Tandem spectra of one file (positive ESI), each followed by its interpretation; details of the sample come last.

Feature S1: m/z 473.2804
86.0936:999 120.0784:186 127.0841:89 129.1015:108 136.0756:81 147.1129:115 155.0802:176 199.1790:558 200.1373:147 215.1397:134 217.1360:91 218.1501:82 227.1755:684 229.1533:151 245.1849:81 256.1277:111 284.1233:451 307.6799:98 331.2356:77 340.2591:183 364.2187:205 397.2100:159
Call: Ion formula probably C22H41N4O5S+. A better scan would help confirm this. Observed at 3.4 min.

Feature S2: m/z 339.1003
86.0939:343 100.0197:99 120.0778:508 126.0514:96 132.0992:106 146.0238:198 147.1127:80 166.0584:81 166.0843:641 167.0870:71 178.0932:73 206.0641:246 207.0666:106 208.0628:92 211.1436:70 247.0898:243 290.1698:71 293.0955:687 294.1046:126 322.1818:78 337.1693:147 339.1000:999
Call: Ion formula probably C15H19N2O5S+. A better scan would help confirm this. Observed at 3.2 min.

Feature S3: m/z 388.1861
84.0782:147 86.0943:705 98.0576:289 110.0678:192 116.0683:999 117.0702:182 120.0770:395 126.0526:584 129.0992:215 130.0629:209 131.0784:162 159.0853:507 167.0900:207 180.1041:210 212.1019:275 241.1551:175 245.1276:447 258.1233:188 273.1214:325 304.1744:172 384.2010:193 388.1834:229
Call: Ion formula probably C20H26N3O5+. Observed at 3.2 min.

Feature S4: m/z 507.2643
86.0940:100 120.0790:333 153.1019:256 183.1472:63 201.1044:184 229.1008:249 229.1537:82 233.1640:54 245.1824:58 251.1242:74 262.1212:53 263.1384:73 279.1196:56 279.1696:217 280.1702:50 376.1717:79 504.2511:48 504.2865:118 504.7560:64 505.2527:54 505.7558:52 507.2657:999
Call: Low-mass fragments fit 153.1019 C8H13N2O+. Observed at 3.6 min.

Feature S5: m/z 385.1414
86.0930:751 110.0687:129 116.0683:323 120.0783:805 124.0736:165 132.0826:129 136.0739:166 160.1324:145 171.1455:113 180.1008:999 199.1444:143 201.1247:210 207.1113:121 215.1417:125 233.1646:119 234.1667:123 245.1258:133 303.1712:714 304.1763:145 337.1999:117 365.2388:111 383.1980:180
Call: Ion formula probably C17H25N2O6S+. A better scan would help confirm this. Observed at 3.3 min.

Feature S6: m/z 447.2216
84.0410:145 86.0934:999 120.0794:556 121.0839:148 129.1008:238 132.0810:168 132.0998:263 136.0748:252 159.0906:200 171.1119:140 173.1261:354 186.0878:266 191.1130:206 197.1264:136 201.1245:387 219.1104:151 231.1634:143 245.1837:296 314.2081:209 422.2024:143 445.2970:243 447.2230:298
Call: Low-mass fragments fit 171.1119 C8H15N2O2+, 159.0906 C10H11N2+. Observed at 3.4 min.

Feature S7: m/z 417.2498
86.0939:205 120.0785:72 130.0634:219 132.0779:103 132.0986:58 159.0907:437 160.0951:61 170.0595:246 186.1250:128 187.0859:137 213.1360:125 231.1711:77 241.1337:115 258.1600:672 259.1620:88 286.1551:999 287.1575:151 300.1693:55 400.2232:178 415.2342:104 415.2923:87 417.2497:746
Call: [M+H]+ of C22H32N4O4; a weak lead is CCC(C)C(NC(=O)C(NC(=O)C(N)Cc1c[nH]c2ccccc12)C(C)C)C(=O)O or something close to it. Confidence 0.52. Observed at 3.5 min.
Structure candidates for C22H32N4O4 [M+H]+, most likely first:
  0.14 CC(C)CC(NC(=O)C(NC(=O)C(N)Cc1c[nH]c2ccccc12)C(C)C)C(=O)O
  0.10 CCC(C)C(NC(=O)C(NC(=O)C(N)Cc1c[nH]c2ccccc12)C(C)C)C(=O)O
  0.76 something else
Assigned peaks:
  417.2497 C22H33N4O4+ precursor
  300.1693 C17H22N3O2+
  286.1551 C18H22O3+•
  187.0859 C11H11N2O+
  170.0595 C11H8NO+
  159.0907 C10H11N2+

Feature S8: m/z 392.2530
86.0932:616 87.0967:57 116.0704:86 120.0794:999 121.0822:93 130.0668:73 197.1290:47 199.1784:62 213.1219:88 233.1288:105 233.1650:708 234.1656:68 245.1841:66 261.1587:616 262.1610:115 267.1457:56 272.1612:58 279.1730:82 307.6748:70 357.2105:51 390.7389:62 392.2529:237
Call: [M+H]+ of C21H33N3O4; a weak lead is Phe-Ile-Leu, CCC(C)C(NC(=O)C(N)Cc1ccccc1)C(=O)NC(CC(C)C)C(=O)O or something close to it. A better scan would help confirm this. Confidence 0.50. Observed at 3.5 min.
Structure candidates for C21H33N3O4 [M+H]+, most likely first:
  0.07 Phe-Leu-Leu, CC(C)CC(NC(=O)C(CC(C)C)NC(=O)C(N)Cc1ccccc1)C(=O)O
  0.04 Phe-Ile-Leu, CCC(C)C(NC(=O)C(N)Cc1ccccc1)C(=O)NC(CC(C)C)C(=O)O
  0.04 Phe-Leu-Ile, CCC(C)C(NC(=O)C(CC(C)C)NC(=O)C(N)Cc1ccccc1)C(=O)O
  0.03 Leu-Phe-Leu, CC(C)CC(N)C(=O)NC(Cc1ccccc1)C(=O)NC(CC(C)C)C(=O)O
  0.82 something else
Assigned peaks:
  392.2529 C21H34N3O4+ precursor
  279.1730 C20H23O+
  261.1587 C15H21N2O2+
  245.1841 C12H25N2O3+
  213.1219 C10H17N2O3+
  120.0794 C8H10N+
  116.0704 C5H10NO2+

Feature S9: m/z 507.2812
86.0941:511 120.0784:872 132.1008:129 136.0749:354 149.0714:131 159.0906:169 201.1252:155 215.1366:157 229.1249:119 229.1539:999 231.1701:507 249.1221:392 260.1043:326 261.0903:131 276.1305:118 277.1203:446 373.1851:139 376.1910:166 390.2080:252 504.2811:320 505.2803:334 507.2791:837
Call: Ion formula probably C25H39N4O7+. Confidence 0.58. Observed at 3.3 min.
Assigned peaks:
  507.2791 C25H39N4O7+ precursor
  390.2080 C16H30N4O7+•
  373.1851 C19H25N4O4+
  277.1203 C19H17O2+
  261.0903 C18H13O2+
  249.1221 C13H17N2O3+
  231.1701 C11H23N2O3+
  229.1539 C11H21N2O3+
  201.1252 C12H15N3+•
  159.0906 C10H11N2+
  136.0749 C8H10NO+
  132.1008 C6H14NO2+

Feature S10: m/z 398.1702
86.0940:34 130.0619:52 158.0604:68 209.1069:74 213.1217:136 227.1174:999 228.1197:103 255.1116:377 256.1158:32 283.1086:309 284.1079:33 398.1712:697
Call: C21H24N3O5+; most likely C21H23N3O5 as [M+H]+. No structure assigned. Confidence 0.83. Observed at 3.6 min.
Structure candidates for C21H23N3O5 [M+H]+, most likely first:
  0.21 O=C(Cc1c[nH]c2ccccc12)C(=O)N1CCCC1C(=O)N1CCCC1C(=O)O (in silico)
  0.79 something else
Assigned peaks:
  398.1712 C21H24N3O5+ precursor
  283.1086 C19H13N3+•
  255.1116 C15H15N2O2+
  227.1174 C14H15N2O+
  213.1217 C10H17N2O3+
  209.1069 C14H13N2+

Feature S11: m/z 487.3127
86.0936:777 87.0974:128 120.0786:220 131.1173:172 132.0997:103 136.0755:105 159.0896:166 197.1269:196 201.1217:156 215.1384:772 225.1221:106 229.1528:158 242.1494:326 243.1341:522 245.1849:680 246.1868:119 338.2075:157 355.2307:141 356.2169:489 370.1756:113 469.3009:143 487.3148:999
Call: Mass differences fit H2O to 469.3009. Low-mass fragments fit 136.0755 C8H10NO+, 131.1173 C6H15N2O+. Observed at 3.5 min.

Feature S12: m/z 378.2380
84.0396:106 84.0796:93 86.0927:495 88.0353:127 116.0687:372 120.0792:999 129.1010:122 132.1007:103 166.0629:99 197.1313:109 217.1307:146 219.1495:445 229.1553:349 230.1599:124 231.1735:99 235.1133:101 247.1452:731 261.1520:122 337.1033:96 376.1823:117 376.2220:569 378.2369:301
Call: C20H32N3O4+; most likely C20H31N3O4 as [M+H]+. No structure assigned. Observed at 3.3 min.

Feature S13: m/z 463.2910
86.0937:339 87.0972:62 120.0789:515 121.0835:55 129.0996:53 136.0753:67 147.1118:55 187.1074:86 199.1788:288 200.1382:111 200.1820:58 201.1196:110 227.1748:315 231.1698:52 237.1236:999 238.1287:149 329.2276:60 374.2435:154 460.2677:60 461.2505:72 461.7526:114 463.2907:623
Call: Low-mass fragments fit 147.1118 C6H15N2O2+, 136.0753 C8H10NO+. Observed at 3.3 min.

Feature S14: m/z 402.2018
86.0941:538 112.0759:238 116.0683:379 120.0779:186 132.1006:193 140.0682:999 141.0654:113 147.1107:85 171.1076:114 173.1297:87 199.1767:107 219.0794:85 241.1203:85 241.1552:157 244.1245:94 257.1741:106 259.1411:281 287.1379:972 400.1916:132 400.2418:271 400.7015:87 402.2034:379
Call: Ion formula probably C21H28N3O5+. Observed at 3.4 min.

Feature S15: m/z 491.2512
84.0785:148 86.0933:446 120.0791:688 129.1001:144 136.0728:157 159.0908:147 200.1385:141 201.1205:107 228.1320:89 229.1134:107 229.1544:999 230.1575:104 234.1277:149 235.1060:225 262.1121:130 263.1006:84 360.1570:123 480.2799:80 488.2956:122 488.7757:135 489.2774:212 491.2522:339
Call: Ion formula probably C24H35N4O7+. A better scan would help confirm this. Observed at 3.3 min.

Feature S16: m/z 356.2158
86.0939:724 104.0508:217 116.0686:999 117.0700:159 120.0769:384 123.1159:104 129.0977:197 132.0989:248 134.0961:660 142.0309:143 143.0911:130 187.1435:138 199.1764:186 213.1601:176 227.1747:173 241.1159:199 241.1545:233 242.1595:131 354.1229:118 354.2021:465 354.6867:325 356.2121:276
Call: Ion formula probably C17H30N3O5+. A better scan would help confirm this. Observed at 3.2 min.

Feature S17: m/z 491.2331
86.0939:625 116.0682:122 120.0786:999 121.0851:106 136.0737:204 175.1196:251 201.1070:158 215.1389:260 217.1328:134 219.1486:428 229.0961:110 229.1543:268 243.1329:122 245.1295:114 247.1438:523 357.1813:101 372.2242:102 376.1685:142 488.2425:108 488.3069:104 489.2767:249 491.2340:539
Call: Low-mass fragments fit 121.0851 C5H13O3+. Observed at 3.4 min.

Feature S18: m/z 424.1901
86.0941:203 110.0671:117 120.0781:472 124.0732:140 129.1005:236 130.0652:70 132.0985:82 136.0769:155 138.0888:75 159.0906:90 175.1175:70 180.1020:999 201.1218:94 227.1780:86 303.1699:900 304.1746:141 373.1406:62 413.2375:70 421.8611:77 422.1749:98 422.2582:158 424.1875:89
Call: Low-mass fragments fit 159.0906 C10H11N2+, 130.0652 C9H8N+. Observed at 3.3 min.

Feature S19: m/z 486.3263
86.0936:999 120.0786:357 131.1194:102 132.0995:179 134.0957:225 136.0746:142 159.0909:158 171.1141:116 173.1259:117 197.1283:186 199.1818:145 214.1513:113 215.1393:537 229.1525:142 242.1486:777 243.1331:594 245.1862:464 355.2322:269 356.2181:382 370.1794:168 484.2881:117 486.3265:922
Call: Ion formula probably C23H44N5O6+. Confidence 0.76. Observed at 3.5 min.
Assigned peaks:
  486.3265 C23H44N5O6+ precursor
  355.2322 C17H31N4O4+
  243.1331 C11H19N2O4+
  242.1486 C11H20N3O3+
  197.1283 C10H17N2O2+
  159.0909 C10H11N2+
  136.0746 C8H10NO+
  134.0957 C9H12N+

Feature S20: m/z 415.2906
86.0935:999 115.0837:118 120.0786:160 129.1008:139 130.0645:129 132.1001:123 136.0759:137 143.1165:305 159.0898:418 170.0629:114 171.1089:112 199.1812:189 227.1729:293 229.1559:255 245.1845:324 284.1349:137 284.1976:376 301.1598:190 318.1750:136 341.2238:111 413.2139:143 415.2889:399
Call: Composition C20H39N4O5+; not identified further. A better scan would help confirm this. Observed at 3.3 min.

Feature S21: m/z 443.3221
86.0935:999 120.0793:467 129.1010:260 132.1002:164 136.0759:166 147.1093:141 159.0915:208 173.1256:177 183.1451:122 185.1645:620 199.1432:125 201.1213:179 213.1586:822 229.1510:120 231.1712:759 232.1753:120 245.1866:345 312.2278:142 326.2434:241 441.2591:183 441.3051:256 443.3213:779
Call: C22H43N4O5+; most likely C22H42N4O5 as [M+H]+. No structure assigned. Confidence 0.95. Observed at 3.3 min.
Assigned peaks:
  443.3213 C22H43N4O5+ precursor
  326.2434 C17H32N3O3+
  231.1712 C14H21N3+•
  213.1586 C11H21N2O2+
  199.1432 C10H19N2O2+
  185.1645 C10H21N2O+
  159.0915 C10H11N2+
  136.0759 C8H10NO+
  129.1010 C6H13N2O+
  120.0793 C8H10N+

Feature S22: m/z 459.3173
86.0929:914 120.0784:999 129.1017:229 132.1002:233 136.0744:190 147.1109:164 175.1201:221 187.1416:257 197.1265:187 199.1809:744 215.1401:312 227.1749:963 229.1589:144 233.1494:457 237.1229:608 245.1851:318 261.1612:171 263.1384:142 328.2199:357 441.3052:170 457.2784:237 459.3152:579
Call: Ion formula probably C22H43N4O6+. Confidence 0.78. Observed at 3.3 min.
Assigned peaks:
  459.3152 C22H43N4O6+ precursor
  441.3052 C22H41N4O5+
  245.1851 C12H25N2O3+
  237.1229 C12H17N2O3+
  233.1494 C10H21N2O4+
  227.1749 C12H23N2O2+
  215.1401 C13H17N3+•
  136.0744 C8H10NO+
  129.1017 C6H13N2O+

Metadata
Sample origin: Mus musculus
Acquired on: maXis
Preparation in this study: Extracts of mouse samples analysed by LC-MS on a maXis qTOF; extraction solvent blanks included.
Model: MUP-uPA
Genotype: Iga knockout
Dataset: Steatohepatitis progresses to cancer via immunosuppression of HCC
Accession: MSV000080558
